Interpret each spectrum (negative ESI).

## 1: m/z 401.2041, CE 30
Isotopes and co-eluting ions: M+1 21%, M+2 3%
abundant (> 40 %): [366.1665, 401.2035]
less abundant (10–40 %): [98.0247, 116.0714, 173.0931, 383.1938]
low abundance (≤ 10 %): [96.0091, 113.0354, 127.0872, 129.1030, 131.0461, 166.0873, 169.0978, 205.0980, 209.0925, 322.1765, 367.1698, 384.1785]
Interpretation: Likely formula C17H30N4O7 ([M-H]-, ion C17H29N4O7-). It comes off at 348 s.
Peak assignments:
  401.2035 precursor
  384.1785 C17H26N3O7- loss of NH3
  383.1938 C17H27N4O6- loss of H2O
  366.1665 C17H24N3O6- loss of H2O + NH3
  322.1765 C16H24N3O4- loss of CH5NO3
  209.0925 C10H13N2O3-
  205.0980 C11H13N2O2-
  173.0931 C7H13N2O3-
  169.0978 C8H13N2O2-
  166.0873 C9H12NO2-
  131.0461 C4H7N2O3-
  129.1030 C6H13N2O-
  127.0872 C6H11N2O-
  116.0714 C5H10NO2-
  113.0354 C4H5N2O2-
  98.0247 C4H4NO2-
  96.0091 C4H2NO2-

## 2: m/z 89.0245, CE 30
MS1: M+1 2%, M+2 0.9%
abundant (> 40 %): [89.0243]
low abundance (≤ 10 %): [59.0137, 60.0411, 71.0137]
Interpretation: Likely formula C3H6O3 ([M-H]-, ion C3H5O3-). It comes off at 349 s.
Chance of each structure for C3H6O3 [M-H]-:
  2-(hydroxymethyl)oxiran-2-ol, OCC1(O)CO1 (0.30)
  Glyceraldehyde, O=CC(O)CO (0.13)
  Dihydroxyacetone, O=C(CO)CO (0.06)
  prop-1-ene-1,1,3-triol, OCC=C(O)O (in silico) (0.03)
  something else (0.48)
Peak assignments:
  89.0243 precursor
  71.0137 C3H3O2- loss of H2O
  59.0137 C2H3O2- loss of CH2O

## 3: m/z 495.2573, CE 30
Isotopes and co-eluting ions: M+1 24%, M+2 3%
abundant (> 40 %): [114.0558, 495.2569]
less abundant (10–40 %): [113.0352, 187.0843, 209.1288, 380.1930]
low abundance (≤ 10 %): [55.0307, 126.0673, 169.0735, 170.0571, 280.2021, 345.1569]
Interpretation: Not annotated. It comes off at 356 s.

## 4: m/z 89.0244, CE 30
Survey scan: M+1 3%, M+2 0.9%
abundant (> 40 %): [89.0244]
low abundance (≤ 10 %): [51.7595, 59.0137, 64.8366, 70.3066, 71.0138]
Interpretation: [M-H]- of C3H6O3; a weak lead is Glyceraldehyde, O=CC(O)CO or something close to it. It comes off at 364 s.

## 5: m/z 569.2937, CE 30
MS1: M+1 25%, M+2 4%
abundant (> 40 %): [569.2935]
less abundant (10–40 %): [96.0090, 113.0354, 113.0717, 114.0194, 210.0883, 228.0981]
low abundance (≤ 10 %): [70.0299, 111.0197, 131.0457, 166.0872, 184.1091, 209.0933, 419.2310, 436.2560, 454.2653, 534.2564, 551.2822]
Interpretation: Best ion formula, uncertain: C25H41N6O9-. It comes off at 375 s.
Peak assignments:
  569.2935 precursor
  551.2822 C25H39N6O8- loss of H2O
  534.2564 C25H36N5O8- loss of H2O + NH3
  454.2653 C21H36N5O6-
  228.0981 C9H14N3O4-
  210.0883 C9H12N3O3-
  209.0933 C10H13N2O3-
  184.1091 C8H14N3O2-
  166.0872 C9H12NO2-
  131.0457 C4H7N2O3-
  114.0194 C4H4NO3-
  113.0717 C5H9N2O-
  113.0354 C4H5N2O2-
  111.0197 C4H3N2O2-
  96.0090 C4H2NO2-
  70.0299 C3H4NO-

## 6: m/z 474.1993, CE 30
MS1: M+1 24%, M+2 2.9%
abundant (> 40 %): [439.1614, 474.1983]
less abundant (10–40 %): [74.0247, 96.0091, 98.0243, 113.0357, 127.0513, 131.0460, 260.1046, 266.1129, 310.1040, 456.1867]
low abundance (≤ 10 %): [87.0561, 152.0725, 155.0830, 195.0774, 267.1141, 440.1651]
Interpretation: Best ion formula, uncertain: C22H28N5O7-. It comes off at 378 s.
Chance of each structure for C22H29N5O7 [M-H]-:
  CC(C)C(NC(=O)CNC(=O)C(Cc1c[nH]c2ccccc12)NC(=O)C(N)CC(=O)O)C(=O)O (in silico) (0.06)
  CC(C)C(NC(=O)C(Cc1c[nH]c2ccccc12)NC(=O)C(N)CC(=O)O)C(=O)NCC(=O)O (in silico) (0.05)
  something else (0.89)
Peak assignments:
  474.1983 precursor
  439.1614 C22H23N4O6- loss of H2O + NH3
  310.1040 C13H16N3O6-
  260.1046 C13H14N3O3-
  195.0774 C9H11N2O3-
  155.0830 C7H11N2O2-
  152.0725 C8H10NO2-
  131.0460 C4H7N2O3-
  127.0513 C5H7N2O2-
  113.0357 C4H5N2O2-
  98.0243 C4H4NO2-
  96.0091 C4H2NO2-
  87.0561 C3H7N2O-
  74.0247 C2H4NO2-

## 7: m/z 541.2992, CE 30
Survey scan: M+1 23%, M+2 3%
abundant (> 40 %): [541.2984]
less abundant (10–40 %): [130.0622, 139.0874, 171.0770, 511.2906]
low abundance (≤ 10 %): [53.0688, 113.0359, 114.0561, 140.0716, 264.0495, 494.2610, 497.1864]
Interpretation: No confident match or formula. It comes off at 379 s.

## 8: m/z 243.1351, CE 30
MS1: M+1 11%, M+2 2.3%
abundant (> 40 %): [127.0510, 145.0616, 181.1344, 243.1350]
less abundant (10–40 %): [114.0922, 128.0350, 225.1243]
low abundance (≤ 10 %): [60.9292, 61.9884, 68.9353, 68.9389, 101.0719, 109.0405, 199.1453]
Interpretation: [M-H]- of C11H20N2O4; a weak lead is isocaproylglutamine, CC(C)CCC(=O)NC(CCC(N)=O)C(=O)O or something close to it. Likely class: Carboxylic acids and derivatives. It comes off at 380 s.
Chance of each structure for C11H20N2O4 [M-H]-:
  hexanoylglutamine, CCCCCC(=O)NC(CCC(N)=O)C(=O)O (0.30)
  isocaproylglutamine, CC(C)CCC(=O)NC(CCC(N)=O)C(=O)O (0.27)
  something else (0.43)
Peak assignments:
  243.1350 precursor
  225.1243 C11H17N2O3- loss of H2O
  199.1453 C10H19N2O2- loss of CO2
  181.1344 C10H17N2O- loss of CH2O3
  145.0616 C5H9N2O3- loss of C6H10O
  128.0350 C5H6NO3-
  127.0510 C5H7N2O2-
  114.0922 C6H12NO-
  109.0405 C5H5N2O-
  101.0719 C4H9N2O-

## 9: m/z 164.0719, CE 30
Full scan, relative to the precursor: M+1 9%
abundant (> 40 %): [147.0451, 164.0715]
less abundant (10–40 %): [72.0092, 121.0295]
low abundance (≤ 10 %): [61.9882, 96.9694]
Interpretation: [M-H]- of C9H11NO2; probably Phenylalanine, NC(Cc1ccccc1)C(=O)O or a near isomer. It comes off at 385 s.
Chance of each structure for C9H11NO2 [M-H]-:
  Phenylalanine, NC(Cc1ccccc1)C(=O)O (0.45)
  something else (0.55)
Peak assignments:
  164.0715 precursor
  147.0451 C9H7O2- loss of NH3
  121.0295 C7H5O2- loss of C2H5N
  72.0092 C2H2NO2- loss of C7H8

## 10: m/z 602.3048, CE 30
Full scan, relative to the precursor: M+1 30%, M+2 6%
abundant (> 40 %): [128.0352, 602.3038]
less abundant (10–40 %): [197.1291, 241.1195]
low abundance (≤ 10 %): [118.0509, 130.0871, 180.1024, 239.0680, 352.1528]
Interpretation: Unknown. It comes off at 389 s.

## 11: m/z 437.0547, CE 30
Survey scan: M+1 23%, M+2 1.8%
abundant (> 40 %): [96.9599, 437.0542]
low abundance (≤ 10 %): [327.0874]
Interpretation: Formula candidates: C19H17O10S- (score 0.89, explains 85%). The first would be C19H18O10S as [M-H]-. Under C19H17O10S-: main product ions: 327.0874 C18H15O6-, 96.9599 HO4S-. It comes off at 399 s.

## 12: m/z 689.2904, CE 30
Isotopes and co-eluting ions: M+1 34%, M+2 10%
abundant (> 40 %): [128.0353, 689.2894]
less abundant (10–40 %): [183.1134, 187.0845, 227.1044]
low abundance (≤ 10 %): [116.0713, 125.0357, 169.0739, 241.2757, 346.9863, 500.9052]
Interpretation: No confident match or formula. It comes off at 407 s.

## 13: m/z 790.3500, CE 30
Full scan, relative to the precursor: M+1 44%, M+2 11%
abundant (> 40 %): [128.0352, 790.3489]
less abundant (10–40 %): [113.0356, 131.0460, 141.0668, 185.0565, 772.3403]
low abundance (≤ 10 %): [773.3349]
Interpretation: Neutral losses: H2O to 772.3403. It comes off at 411 s.

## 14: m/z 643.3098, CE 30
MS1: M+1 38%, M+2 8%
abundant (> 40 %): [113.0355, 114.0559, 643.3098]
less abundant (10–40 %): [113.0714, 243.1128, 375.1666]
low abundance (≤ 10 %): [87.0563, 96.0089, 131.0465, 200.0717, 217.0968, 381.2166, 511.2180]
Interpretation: No confident match or formula. It comes off at 449 s.

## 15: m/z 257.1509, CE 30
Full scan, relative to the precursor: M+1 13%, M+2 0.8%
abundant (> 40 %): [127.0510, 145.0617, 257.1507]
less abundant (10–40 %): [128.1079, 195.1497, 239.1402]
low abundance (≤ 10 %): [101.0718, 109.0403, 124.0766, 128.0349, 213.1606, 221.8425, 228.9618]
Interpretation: [M-H]- of C12H22N2O4, probably Gln-C7:0, CCCCCCC(=O)NC(CCC(N)=O)C(=O)O. It comes off at 456 s.
Chance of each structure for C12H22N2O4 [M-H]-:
  Gln-C7:0, CCCCCCC(=O)NC(CCC(N)=O)C(=O)O (0.74)
  4-methylhexanoylglutamine, CCC(C)CCC(=O)NC(CCC(N)=O)C(=O)O (0.05)
  something else (0.21)
Peak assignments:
  257.1507 precursor
  239.1402 C12H19N2O3- loss of H2O
  213.1606 C11H21N2O2- loss of CO2
  195.1497 C11H19N2O- loss of CH2O3
  145.0617 C5H9N2O3- from *NC(CCC(N)=O)C(=O)O
  128.1079 C7H14NO- from *NC(=O)CCCCCC
  128.0349 C5H6NO3- from *C(CCC(N)=O)C(=O)O
  127.0510 C5H7N2O2-
  124.0766 C7H10NO-
  109.0403 C5H5N2O-
  101.0718 C4H9N2O-

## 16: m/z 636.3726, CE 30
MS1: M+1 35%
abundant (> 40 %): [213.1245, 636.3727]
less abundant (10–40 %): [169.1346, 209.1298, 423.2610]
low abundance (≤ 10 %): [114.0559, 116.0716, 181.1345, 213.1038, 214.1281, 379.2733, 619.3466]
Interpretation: Formula candidates: C29H54N3O12- (score 0.79, explains 91%). Under C29H54N3O12-: main product ions: 619.3466 C29H51N2O12-, 423.2610 C20H39O9-, 213.1245 C10H17N2O3-, 213.1038 C13H13N2O-, 209.1298 C11H17N2O2-, 181.1345 C10H17N2O-, 169.1346 C9H17N2O-, 116.0716 C5H10NO2-, 114.0559 C5H8NO2-. It comes off at 462 s.

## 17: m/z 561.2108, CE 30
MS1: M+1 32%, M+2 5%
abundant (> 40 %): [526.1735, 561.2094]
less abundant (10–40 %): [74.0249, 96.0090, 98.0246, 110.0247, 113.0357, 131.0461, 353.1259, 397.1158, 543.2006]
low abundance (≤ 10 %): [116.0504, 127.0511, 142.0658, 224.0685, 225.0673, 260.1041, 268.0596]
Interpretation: Best ion formula, uncertain: C28H29N6O7-. It comes off at 475 s.
Chance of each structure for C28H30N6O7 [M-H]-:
  NC(CC(=O)O)C(=O)NC(Cc1c[nH]c2ccccc12)C(=O)NC(Cc1c[nH]c2ccccc12)C(=O)NCC(=O)O (in silico) (0.09)
  NC(CC(=O)O)C(=O)NC(Cc1c[nH]c2ccccc12)C(=O)NCC(=O)NC(Cc1c[nH]c2ccccc12)C(=O)O (in silico) (0.08)
  something else (0.83)
Peak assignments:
  561.2094 precursor
  543.2006 C28H27N6O6- loss of H2O
  526.1735 C28H24N5O6- loss of H2O + NH3
  397.1158 C19H17N4O6-
  353.1259 C18H17N4O4-
  260.1041 C13H14N3O3-
  225.0673 C13H9N2O2-
  224.0685 C9H10N3O4-
  142.0658 C10H8N-
  131.0461 C4H7N2O3-
  127.0511 C5H7N2O2-
  116.0504 C8H6N-
  113.0357 C4H5N2O2-
  110.0247 C5H4NO2-
  98.0246 C4H4NO2-
  96.0090 C4H2NO2-
  74.0249 C2H4NO2-

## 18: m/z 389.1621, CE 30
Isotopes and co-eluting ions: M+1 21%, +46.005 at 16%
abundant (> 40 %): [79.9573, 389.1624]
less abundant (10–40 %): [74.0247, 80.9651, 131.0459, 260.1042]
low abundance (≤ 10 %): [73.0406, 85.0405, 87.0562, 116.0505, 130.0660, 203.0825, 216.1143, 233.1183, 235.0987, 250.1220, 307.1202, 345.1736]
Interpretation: Best ion formula, uncertain: C22H21N4O3-. It comes off at 485 s.
Peak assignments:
  389.1624 precursor
  307.1202 C17H15N4O2- loss of C5H6O
  260.1042 C13H14N3O3-
  250.1220 C15H14N4-•
  235.0987 C14H11N4-
  233.1183 C14H17O3-
  216.1143 C12H14N3O-
  203.0825 C11H11N2O2-
  131.0459 C4H7N2O3-
  130.0660 C9H8N-
  116.0505 C8H6N-
  87.0562 C3H7N2O-
  85.0405 C3H5N2O-
  74.0247 C2H4NO2-
  73.0406 C2H5N2O-

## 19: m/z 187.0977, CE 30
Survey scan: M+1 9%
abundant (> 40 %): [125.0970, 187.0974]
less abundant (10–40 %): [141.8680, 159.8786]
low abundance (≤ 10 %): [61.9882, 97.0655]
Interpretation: Likely formula C9H16O4 ([M-H]-, ion C9H15O4-). It comes off at 487 s.
Chance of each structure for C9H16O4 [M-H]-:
  Azelaic acid, O=C(O)CCCCCCCC(=O)O (0.30)
  something else (0.70)
Peak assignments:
  187.0974 precursor
  125.0970 C8H13O- loss of CH2O3
  97.0655 C6H9O- loss of C3H6O3

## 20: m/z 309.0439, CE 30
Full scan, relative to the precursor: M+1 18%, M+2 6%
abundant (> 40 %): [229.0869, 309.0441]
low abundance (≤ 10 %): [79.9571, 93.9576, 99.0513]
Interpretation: Likely formula C14H14O6S ([M-H]-, ion C14H13O6S-). It comes off at 489 s.
Chance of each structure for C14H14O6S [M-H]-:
  O=c1oc2cc(OS(=O)(=O)O)ccc2c2c1CCCCC2 (0.16)
  Dihydroresveratrol 4'-sulfate, O=S(=O)(O)Oc1ccc(CCc2cc(O)cc(O)c2)cc1 (0.06)
  1-(sulfooxy)-diorcinol, Cc1cc(O)cc(Oc2cc(C)cc(OS(=O)(=O)O)c2)c1 (0.05)
  something else (0.73)
Peak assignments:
  309.0441 precursor
  229.0869 C14H13O3- loss of SO3

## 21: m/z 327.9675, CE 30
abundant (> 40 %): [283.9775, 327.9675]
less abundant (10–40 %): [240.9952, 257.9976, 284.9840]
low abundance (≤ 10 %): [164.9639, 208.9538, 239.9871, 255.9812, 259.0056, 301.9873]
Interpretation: Reads as inorganic or metal-containing ion. It comes off at 497 s.

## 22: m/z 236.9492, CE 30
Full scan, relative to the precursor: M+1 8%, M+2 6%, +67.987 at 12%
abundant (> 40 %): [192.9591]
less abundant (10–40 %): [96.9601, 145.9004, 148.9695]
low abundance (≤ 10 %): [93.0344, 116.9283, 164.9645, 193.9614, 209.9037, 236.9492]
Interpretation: Reads as inorganic or metal-containing ion. It comes off at 498 s.

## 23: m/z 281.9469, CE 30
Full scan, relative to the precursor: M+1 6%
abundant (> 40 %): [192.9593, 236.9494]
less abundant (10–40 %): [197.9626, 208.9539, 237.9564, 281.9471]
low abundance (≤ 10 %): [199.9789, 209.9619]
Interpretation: Reads as inorganic or metal-containing ion. It comes off at 506 s.

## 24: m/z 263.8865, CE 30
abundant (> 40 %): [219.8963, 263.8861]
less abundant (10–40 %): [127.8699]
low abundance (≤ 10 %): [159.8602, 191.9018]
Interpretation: Reads as inorganic or metal-containing ion. It comes off at 507 s.

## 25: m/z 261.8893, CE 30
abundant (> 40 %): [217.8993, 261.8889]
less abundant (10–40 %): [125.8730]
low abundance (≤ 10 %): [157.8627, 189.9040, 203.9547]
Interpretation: Reads as inorganic or metal-containing ion. It comes off at 507 s.

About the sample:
Instrument: Thermo Scientific Q Exactive Plus
